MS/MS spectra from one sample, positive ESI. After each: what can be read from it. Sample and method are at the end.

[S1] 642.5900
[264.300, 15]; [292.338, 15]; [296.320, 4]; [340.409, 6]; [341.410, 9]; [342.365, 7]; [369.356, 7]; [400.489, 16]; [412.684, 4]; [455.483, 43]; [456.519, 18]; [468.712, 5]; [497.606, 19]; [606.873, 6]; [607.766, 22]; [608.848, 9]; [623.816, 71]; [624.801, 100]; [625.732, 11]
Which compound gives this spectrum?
Best ion formula, uncertain: C39H78NO5+. The selected precursor is its M+2 isotope peak. Elutes at 64.2 min.

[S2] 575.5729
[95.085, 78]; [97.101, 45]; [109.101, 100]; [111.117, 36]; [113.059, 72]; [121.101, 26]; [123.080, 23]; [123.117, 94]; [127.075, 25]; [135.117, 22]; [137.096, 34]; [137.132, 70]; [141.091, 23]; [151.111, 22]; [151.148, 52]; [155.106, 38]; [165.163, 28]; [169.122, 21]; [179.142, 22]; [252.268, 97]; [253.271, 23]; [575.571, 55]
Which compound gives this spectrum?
Best ion formula, uncertain: C39H75O2+. Confidence 0.56. Elutes at 64.6 min.
Annotated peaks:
- 95.085 C7H11+
- 97.101 C7H13+
- 109.101 C8H13+
- 111.117 C8H15+
- 113.059 C6H9O2+
- 121.101 C9H13+
- 123.080 C8H11O+
- 123.117 C9H15+
- 127.075 C7H11O2+
- 135.117 C10H15+
- 137.096 C9H13O+
- 137.132 C10H17+
- 141.091 C8H13O2+
- 151.111 C10H15O+
- 151.148 C11H19+
- 155.106 C9H15O2+
- 165.163 C12H21+
- 169.122 C10H17O2+
- 179.142 C12H19O+
- 575.571 precursor

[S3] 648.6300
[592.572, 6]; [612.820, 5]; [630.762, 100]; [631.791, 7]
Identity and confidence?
The ion is C42H82NO3+. A better scan would help confirm this. Elutes at 65.0 min.

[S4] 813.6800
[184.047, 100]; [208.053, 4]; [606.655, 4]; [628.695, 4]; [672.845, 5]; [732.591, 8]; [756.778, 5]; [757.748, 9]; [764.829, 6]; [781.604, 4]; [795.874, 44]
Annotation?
Best ion formula, uncertain: C47H94N2O6P+. Elutes at 65.2 min.

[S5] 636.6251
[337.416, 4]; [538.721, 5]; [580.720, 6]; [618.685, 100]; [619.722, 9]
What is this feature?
Best ion formula, uncertain: C41H82NO3+. Elutes at 65.3 min.

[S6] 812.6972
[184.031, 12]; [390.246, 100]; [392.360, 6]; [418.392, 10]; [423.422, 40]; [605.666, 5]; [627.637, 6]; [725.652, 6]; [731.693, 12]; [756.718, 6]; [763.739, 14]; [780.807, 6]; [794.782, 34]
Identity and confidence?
The ion is C48H94NO8+. A better scan would help confirm this. Elutes at 65.3 min.

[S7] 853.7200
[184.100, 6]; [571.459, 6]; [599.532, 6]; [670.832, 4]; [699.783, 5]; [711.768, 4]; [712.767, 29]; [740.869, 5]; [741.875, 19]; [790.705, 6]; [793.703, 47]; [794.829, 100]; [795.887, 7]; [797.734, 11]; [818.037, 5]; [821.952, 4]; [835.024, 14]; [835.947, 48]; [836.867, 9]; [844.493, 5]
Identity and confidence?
The ion is C50H97N2O8+. Another ion of the same compound would help confirm this. Some main peaks are unassigned, so the spectrum may be mixed. Elutes at 65.3 min.

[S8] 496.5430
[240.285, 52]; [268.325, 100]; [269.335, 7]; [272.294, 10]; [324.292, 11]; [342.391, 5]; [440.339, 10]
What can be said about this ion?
Best ion formula, uncertain: C33H70NO+. Elutes at 65.5 min.

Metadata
Species: Homo sapiens
Mass spectrometer: LTQ Orbitrap Velos
Preparation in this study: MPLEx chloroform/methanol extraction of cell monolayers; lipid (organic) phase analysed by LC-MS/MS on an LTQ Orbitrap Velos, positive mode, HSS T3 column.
Sample metadata: material: primary human airway epithelial cells; method: lipidomics LC-MS/MS positive mode, HSS T3 column, LTQ Orbitrap Velos; treatment: mock infection; time: 48 h
Project: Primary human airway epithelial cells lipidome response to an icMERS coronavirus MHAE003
